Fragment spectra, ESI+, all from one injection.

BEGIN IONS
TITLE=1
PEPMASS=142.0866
86.0966 100 C5H12N+
92.0183 12
96.0524 69
96.0807 27 C6H10N+
113.9640 13
124.0765 14 C7H10NO+
142.0863 23 C7H12NO2+ precursor
END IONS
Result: Ion C7H12NO2+, likely [M+H]+ of C7H11NO2; structure open. The spectrum may be mixed. Retention time: 128 s. Collision energy 30.

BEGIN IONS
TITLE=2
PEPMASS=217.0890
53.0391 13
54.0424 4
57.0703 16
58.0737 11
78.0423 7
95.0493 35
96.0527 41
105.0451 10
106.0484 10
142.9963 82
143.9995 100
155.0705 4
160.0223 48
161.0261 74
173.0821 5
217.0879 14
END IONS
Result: Probably not a sample metabolite as such: magnesium adduct ion, MgC4H16N3O4Na+. Retention time: 129 s. Collision energy 30.

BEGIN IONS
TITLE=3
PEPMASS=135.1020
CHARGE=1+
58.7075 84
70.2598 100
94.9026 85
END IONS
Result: Best ion formula, uncertain: C6H15O3+. A better scan would help confirm this. Much of the strong signal is not assigned to this ion. Retention time: 130 s. Collision energy 30.

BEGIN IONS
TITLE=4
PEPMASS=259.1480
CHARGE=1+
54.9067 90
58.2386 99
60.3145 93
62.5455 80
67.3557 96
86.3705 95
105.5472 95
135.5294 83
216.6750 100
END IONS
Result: Best ion formula, uncertain: C12H23N2O2S+. A better scan would help confirm this. Much of the strong signal is not assigned to this ion. Retention time: 131 s. Collision energy 30.

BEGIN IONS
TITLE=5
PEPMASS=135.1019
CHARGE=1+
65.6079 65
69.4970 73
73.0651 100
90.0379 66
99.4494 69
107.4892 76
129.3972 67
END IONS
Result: Composition C6H15O3+; not identified further. A better scan would help confirm this. Much of the strong signal is not assigned to this ion. Retention time: 133 s. Collision energy 30.

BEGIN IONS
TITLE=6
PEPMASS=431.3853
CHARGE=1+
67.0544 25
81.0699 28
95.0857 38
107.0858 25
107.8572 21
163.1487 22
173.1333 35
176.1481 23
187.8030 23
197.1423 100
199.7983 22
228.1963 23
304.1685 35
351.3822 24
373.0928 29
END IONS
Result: Small ions: 173.1333 C13H17+, 163.1487 C12H19+, 107.0858 C8H11+, 95.0857 C7H11+, 81.0699 C6H9+, 67.0544 C5H7+. No formula scored well. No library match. Retention time: 133 s. Collision energy 30.

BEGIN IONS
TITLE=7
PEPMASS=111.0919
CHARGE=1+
51.4861 2
70.0655 23 C4H8N+
111.0920 100 C6H11N2+ precursor
END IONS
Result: Composition C6H11N2+; not identified further. A better scan would help confirm this. Retention time: 135 s. Collision energy 30.

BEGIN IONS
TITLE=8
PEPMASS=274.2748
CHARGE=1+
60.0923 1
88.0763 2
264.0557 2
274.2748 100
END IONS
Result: Composition C16H36NO2+; not identified further. Retention time: 135 s. Collision energy 30.

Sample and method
Organism or sample type: Homo sapiens
MS platform: Thermo Q Exactive Plus Orbitrap
Study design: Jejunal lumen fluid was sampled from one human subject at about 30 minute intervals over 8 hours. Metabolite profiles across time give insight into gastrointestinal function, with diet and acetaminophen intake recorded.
Method: HILIC, positive mode
Time: time point 19
Material: jejunum lumen supernatant
Sample: factor: Time point 19
Data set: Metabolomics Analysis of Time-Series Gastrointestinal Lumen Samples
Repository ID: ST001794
